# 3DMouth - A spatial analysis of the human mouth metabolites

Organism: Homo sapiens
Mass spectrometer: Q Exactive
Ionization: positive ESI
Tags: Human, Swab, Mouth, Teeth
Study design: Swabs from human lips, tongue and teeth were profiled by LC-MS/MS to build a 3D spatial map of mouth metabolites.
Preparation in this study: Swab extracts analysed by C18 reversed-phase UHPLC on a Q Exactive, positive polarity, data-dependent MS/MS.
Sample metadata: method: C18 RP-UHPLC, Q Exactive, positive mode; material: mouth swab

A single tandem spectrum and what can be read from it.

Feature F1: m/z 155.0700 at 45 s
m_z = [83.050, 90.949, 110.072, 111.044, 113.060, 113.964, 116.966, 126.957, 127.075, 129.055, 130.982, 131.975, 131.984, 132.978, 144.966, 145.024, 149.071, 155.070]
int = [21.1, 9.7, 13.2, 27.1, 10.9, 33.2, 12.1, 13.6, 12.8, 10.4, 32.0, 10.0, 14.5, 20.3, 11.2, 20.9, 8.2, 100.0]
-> The ion is C8H11O3+. Possibly formed in the source.
